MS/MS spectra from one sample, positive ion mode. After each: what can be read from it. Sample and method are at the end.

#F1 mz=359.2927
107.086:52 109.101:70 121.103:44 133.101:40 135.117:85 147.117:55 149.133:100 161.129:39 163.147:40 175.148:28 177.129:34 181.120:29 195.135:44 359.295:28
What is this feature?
Tentatively Lithocholic acid, CC(CCC(=O)O)C1CCC2C3CCC4CC(O)CCC4(C)C3CCC12C or a related isomer (C24H40O3, [M+H-H2O]+). RT = 9.1 min

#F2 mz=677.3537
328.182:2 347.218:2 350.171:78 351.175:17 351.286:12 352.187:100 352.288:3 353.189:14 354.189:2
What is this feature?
[2M+Na]+ of C20H25NO3; best candidate, uncertain: Retrofractamide A, CC(C)CNC(=O)C=CC=CCCC=Cc1ccc2c(c1)OCO2. Likely class: Benzodioxoles. Another ion of the same compound would help confirm this. (p = 0.67). RT = 8.5 min.
Annotated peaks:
  350.171: C20H25NNaO3+
  352.187: C20H27NNaO3+

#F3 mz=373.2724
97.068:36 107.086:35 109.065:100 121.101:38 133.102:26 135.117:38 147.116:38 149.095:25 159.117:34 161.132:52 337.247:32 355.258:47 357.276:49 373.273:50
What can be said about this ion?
Ion formula C24H37O3+; adduct and structure open. RT = 8.7 min

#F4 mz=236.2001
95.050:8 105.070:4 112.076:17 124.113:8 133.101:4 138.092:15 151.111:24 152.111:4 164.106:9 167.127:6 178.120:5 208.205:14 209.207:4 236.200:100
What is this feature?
Ion formula C15H26NO+; adduct and structure open. This scan alone may not settle the call. RT = 8.6 min

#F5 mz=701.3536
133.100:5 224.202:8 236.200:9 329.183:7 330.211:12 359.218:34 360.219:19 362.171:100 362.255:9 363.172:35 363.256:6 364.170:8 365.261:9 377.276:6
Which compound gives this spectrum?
C42H50N2NaO6+; most likely C21H25NO3 as [2M+Na]+. No structure assigned. Likely class: Benzodioxoles. Another ion of the same compound would help confirm this. (p = 0.89). RT = 8.7 min.
Annotated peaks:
  133.100: C10H13+
  329.183: C17H26N2NaO3+
  362.171: C21H25NNaO3+
  362.255: C18H36NO6+
  364.170: C26H22NO+
  365.261: C24H33N2O+
  377.276: C20H38N2NaO3+

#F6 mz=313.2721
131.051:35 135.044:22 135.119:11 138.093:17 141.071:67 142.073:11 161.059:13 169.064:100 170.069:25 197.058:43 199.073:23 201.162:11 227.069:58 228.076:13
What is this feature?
Ion formula probably C19H37O3+. May be an in-source fragment. Some main peaks are unassigned, so the spectrum may be mixed. RT = 8.6 min

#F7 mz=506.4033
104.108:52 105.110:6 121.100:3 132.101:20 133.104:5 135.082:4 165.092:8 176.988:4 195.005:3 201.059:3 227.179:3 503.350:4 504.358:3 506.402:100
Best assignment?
By mass alone: 165.092 C10H13O2+, 104.108 C5H14NO+. Commonly read as 104.108 (choline), though other structures fit. RT = 8.8 min

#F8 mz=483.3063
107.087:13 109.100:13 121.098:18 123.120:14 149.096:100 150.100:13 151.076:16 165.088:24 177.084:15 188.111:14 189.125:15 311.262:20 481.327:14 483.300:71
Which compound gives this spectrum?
By mass alone: 151.076 C9H11O2+. RT = 8.3 min

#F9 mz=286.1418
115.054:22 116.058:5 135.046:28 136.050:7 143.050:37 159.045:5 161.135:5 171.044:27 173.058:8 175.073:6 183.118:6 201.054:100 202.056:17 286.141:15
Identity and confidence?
Formula candidates: C17H20NO3+, score 0.70. If right, neutral C17H19NO3, [M+H]+. If C17H20NO3+: main product ions: 201.054 C12H9O3+, 171.044 C11H7O2+, 159.045 C10H7O2+, 143.050 C10H7O+, 115.054 C9H7+. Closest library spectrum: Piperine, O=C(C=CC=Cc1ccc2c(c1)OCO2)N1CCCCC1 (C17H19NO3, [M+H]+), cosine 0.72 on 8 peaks; too weak to name it. RT = 8.2 min

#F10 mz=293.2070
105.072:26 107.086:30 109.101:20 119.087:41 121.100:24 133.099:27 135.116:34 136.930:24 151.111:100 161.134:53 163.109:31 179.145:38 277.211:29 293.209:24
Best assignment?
By mass alone: 109.101 C8H13+, 107.086 C8H11+. RT = 9.0 min

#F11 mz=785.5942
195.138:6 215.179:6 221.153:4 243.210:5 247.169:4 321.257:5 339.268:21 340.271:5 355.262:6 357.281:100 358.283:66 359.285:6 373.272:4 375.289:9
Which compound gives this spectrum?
Ion formula C48H81O8+; adduct and structure open. RT = 7.9 min

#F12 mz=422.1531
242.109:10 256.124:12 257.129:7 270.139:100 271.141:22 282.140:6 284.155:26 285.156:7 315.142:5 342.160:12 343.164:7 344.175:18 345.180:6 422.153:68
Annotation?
Tentatively CC(C)c1nc(N(C)S(C)(=O)=O)nc(-c2ccc(F)cc2)c1C=CC1OCCO1 or a related isomer (C20H24FN3O4S, [M+H]+). (p = 0.52). RT = 8.1 min.
Annotated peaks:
  242.109: C14H13FN3+
  256.124: C15H15FN3+
  270.139: C16H17FN3+
  282.140: C17H17FN3+
  284.155: C17H19FN3+
  342.160: C19H21FN3O2+ (loss of CH4O2S)
  344.175: C19H23FN3O2+ (loss of CH2O2S)
  422.153: C20H25FN3O4S+ precursor

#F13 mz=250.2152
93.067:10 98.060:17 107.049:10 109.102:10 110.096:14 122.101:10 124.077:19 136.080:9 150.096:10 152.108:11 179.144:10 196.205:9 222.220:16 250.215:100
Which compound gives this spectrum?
Ion formula probably C16H28NO+. RT = 9.1 min

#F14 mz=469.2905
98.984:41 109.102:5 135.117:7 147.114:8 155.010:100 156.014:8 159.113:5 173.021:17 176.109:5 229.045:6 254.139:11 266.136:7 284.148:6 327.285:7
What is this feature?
Probably LPG O-16:1, C22H45O8P, as [M+H]+. (p = 0.75). RT = 9.1 min.
Annotated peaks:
  98.984: H4O4P+
  109.102: C8H13+
  135.117: C10H15+
  155.010: C3H8O5P+
  173.021: C3H10O6P+

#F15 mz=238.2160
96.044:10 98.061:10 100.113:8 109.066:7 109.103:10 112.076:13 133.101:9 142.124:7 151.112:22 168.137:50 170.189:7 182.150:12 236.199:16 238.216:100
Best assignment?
C15H28NO+; most likely C15H27NO as [M+H]+. No structure assigned. RT = 9.0 min

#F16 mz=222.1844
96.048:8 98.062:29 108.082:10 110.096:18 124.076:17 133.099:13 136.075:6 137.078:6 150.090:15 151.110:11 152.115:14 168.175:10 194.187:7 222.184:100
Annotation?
C14H24NO+; most likely C14H23NO as [M+H]+. No structure assigned. RT = 8.0 min

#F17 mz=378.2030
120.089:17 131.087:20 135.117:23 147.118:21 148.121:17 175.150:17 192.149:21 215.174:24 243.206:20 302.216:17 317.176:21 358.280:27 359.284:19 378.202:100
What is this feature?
Ion formula C22H29NNaO3+; adduct and structure open. Another ion of the same compound would help confirm this. RT = 8.6 min

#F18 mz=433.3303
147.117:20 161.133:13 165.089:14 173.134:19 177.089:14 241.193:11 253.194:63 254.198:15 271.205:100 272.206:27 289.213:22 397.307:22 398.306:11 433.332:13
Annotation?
Ion formula C27H45O4+; adduct and structure open. This scan alone may not settle the call. RT = 8.8 min

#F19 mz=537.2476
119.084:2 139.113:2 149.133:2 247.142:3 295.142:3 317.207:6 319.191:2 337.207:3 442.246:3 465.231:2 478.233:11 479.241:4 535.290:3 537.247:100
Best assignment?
By mass alone: 149.133 C11H17+. RT = 9.2 min

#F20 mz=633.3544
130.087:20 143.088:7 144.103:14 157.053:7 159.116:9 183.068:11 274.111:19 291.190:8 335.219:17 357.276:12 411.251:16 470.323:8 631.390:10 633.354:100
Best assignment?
By mass alone: 159.116 C12H15+. RT = 8.0 min

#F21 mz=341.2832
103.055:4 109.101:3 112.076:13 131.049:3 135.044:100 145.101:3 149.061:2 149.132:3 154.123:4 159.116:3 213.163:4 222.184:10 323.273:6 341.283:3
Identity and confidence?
Ion formula C24H37O+; adduct and structure open. Another ion of the same compound would help confirm this. Some main peaks are unassigned, so the spectrum may be mixed. RT = 9.2 min

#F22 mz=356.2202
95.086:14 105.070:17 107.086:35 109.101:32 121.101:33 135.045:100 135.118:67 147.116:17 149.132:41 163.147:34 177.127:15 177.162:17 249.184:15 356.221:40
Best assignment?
Ion formula probably C22H30NO3+. (p = 0.88). RT = 9.3 min.
Annotated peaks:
  95.086: C7H11+
  105.070: C8H9+
  107.086: C8H11+
  109.101: C8H13+
  121.101: C9H13+
  135.045: C8H7O2+
  135.118: C10H15+
  147.116: C11H15+
  149.132: C11H17+
  163.147: C12H19+
  177.127: C12H17O+
  249.184: C16H25O2+
  356.221: C22H30NO3+ precursor

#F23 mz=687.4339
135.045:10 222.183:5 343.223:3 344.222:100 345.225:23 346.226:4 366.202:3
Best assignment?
Ion formula probably C42H59N2O6+. Likely class: Benzodioxoles. (p = 0.86). RT = 9.1 min.
Annotated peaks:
  135.045: C8H7O2+
  344.222: C21H30NO3+

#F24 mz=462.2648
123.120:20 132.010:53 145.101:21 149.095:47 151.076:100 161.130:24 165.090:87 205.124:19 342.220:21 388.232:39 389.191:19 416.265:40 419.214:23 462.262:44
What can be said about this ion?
By mass alone: 145.101 C11H13+. RT = 8.5 min

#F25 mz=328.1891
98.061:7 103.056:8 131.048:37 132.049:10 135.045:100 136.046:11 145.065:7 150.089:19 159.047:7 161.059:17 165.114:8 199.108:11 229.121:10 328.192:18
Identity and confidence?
Ion formula C20H26NO3+; adduct and structure open. This scan alone may not settle the call. (p = 0.94). RT = 8.3 min.
Annotated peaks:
  98.061: C5H8NO+
  131.048: C9H7O+
  135.045: C8H7O2+
  145.065: C10H9O+
  161.059: C10H9O2+
  229.121: C15H17O2+ (loss of C5H9NO)
  328.192: C20H26NO3+ precursor

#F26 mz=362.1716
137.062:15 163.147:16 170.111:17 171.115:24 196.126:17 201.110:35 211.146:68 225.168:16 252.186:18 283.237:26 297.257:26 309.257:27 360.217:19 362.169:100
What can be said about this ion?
Not annotated. RT = 8.7 min

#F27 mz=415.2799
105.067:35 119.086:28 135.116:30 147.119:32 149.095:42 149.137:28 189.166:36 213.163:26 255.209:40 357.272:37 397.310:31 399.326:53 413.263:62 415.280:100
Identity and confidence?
Ion formula probably C24H40NaO4+. RT = 8.3 min

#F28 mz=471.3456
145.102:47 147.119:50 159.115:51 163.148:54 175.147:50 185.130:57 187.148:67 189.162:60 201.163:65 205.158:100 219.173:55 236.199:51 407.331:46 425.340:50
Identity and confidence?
Ion formula C30H47O4+; adduct and structure open. RT = 8.7 min

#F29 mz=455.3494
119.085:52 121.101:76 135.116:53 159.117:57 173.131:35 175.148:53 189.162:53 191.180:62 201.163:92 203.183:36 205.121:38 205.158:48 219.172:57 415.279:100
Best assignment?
C30H47O3+; most likely C30H46O3 as [M+H]+. No structure assigned. (p = 0.75). RT = 8.2 min.
Annotated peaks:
  119.085: C9H11+
  121.101: C9H13+
  159.117: C12H15+
  175.148: C13H19+
  191.180: C14H23+
  201.163: C15H21+
  205.158: C14H21O+

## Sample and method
Species: Homo sapiens
Instrument: maXis
Study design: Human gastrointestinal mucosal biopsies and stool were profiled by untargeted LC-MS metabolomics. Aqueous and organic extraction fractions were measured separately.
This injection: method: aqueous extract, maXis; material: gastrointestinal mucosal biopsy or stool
Data set: Human dataset
